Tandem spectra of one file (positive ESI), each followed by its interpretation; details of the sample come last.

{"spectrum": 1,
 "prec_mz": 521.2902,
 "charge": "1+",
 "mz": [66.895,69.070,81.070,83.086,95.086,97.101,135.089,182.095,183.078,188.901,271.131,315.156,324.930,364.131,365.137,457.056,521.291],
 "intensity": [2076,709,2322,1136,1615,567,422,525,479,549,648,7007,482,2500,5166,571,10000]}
Ion formula probably C24H50KO7S+. This ion alone may not settle the call. (p = 0.50). Retention 1181 s.
Assigned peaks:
- 69.070: C5H9+
- 81.070: C6H9+
- 83.086: C6H11+
- 95.086: C7H11+
- 97.101: C7H13+
- 183.078: C8H16KO2+
- 271.131: C12H24KO4+
- 315.156: C14H28KO5+
- 521.291: C24H50KO7S+ precursor

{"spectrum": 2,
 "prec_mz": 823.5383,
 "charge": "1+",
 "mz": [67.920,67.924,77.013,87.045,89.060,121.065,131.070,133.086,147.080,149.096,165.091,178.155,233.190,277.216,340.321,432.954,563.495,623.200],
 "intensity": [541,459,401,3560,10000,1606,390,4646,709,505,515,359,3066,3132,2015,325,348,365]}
Ion C42H79O15+, likely [M+H]+ of C42H78O15; structure open. (p = 0.83). Retention 1181 s.
Possible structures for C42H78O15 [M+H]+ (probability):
- Triton X-100.14, CC(C)(C)CC(C)(C)c1ccc(OCCOCCOCCOCCOCCOCCOCCOCCOCCOCCOCCOCCOCCOCCO)cc1: 0.33
- CCCCCCCCc1ccc(OCCOCCOCCOCCOCCOCCOCCOCCOCCOCCOCCOCCOCCOCCO)cc1: 0.27
- other: 0.40
Assigned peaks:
- 87.045: C4H7O2+
- 89.060: C4H9O2+
- 121.065: C8H9O+
- 133.086: C6H13O3+
- 147.080: C10H11O+
- 149.096: C10H13O+
- 165.091: C10H13O2+
- 233.190: C16H25O+
- 277.216: C18H29O2+

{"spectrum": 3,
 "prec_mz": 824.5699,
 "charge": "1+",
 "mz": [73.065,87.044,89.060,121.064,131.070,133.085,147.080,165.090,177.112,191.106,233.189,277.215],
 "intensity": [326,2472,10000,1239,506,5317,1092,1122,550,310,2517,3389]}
Ion C42H82NO14+, likely [M+NH4]+ of C42H78O14; structure open. (p = 0.89). Retention 1185 s.
Assigned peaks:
- 87.044: C4H7O2+
- 89.060: C4H9O2+
- 121.064: C8H9O+
- 131.070: C6H11O3+
- 133.085: C6H13O3+
- 147.080: C10H11O+
- 165.090: C10H13O2+
- 177.112: C8H17O4+
- 233.189: C16H25O+
- 277.215: C18H29O2+

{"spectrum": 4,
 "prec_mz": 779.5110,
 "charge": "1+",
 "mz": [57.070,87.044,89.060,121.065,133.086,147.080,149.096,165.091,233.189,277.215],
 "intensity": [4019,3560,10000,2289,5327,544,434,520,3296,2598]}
[M+H]+ of C40H74O14; best candidate, uncertain: Triton X-100.13, CC(C)(C)CC(C)(C)c1ccc(OCCOCCOCCOCCOCCOCCOCCOCCOCCOCCOCCOCCOCCO)cc1. Class: Benzene and substituted derivatives. (p = 0.54). Retention 1185 s.
Possible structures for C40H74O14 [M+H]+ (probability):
- Triton X-100.13, CC(C)(C)CC(C)(C)c1ccc(OCCOCCOCCOCCOCCOCCOCCOCCOCCOCCOCCOCCOCCO)cc1: 0.54
- CCCCCCCCc1ccc(OCCOCCOCCOCCOCCOCCOCCOCCOCCOCCOCCOCCOCCO)cc1: 0.05
- other: 0.41
Assigned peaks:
- 57.070: C4H9+
- 87.044: C4H7O2+
- 89.060: C4H9O2+
- 121.065: C8H9O+
- 133.086: C6H13O3+
- 147.080: C10H11O+
- 149.096: C10H13O+
- 165.091: C10H13O2+
- 233.189: C16H25O+

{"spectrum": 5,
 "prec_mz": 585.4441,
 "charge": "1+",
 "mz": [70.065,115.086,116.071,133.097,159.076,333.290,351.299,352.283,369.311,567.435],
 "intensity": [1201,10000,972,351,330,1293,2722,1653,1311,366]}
Ion C32H61N2O7+, likely [M+H]+ of C32H60N2O7; structure open. Class: Carboxylic acids and derivatives. (p = 0.76). Retention 1187 s.
Assigned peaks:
- 70.065: C4H8N+
- 115.086: C5H11N2O+
- 116.071: C5H10NO2+
- 333.290: C21H37N2O+
- 351.299: C21H39N2O2+
- 352.283: C21H38NO3+
- 369.311: C21H41N2O3+

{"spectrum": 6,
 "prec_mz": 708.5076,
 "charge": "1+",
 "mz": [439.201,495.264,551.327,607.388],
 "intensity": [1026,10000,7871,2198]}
Formula candidates: C37H76NO7P2+, score 0.10. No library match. Retention 1187 s.

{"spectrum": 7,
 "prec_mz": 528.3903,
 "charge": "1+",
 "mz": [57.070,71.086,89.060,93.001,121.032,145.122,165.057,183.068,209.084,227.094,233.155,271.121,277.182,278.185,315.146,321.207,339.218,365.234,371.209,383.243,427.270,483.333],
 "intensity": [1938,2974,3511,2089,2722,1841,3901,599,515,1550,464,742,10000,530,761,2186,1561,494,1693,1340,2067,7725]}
Mass differences fit C2H7N to 483.333. Low-mass fragments fit 145.122 C8H17O2+, 89.060 C4H9O2+, 71.086 C5H11+. Formula: undetermined. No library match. Retention 1188 s.

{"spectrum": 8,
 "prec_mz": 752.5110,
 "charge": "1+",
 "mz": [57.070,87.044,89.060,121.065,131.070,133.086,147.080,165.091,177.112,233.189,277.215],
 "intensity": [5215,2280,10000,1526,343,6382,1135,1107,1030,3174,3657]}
Likely CC(C)(C)CC(C)(C)c1ccc(OCCOCCOCCOCCOCCOCCOCCOCCOCCOCCOCCOCCO)cc1 (C38H70O13, [M+NH4]+). Class: Benzene and substituted derivatives. (p = 0.75). Retention 1188 s.
Possible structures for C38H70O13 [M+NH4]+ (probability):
- CC(C)(C)CC(C)(C)c1ccc(OCCOCCOCCOCCOCCOCCOCCOCCOCCOCCOCCOCCO)cc1: 0.75
- CCCCCCCCc1ccc(OCCOCCOCCOCCOCCOCCOCCOCCOCCOCCOCCOCCO)cc1: 0.04
- other: 0.21
Assigned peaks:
- 57.070: C4H9+
- 87.044: C4H7O2+
- 89.060: C4H9O2+
- 121.065: C8H9O+
- 133.086: C6H13O3+
- 147.080: C10H11O+
- 165.091: C10H13O2+
- 177.112: C8H17O4+
- 233.189: C16H25O+
- 277.215: C18H29O2+

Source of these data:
Organism or sample type: Vibrio lentus
Mass spectrometer: Q Exactive Plus
Preparation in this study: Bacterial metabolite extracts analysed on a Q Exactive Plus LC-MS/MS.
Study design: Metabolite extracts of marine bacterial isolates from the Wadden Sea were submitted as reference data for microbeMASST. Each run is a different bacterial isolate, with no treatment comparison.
Material: bacterial metabolite extract
Setting: Wadden Sea isolate
Study: microbeMASST submission MPI Bremen
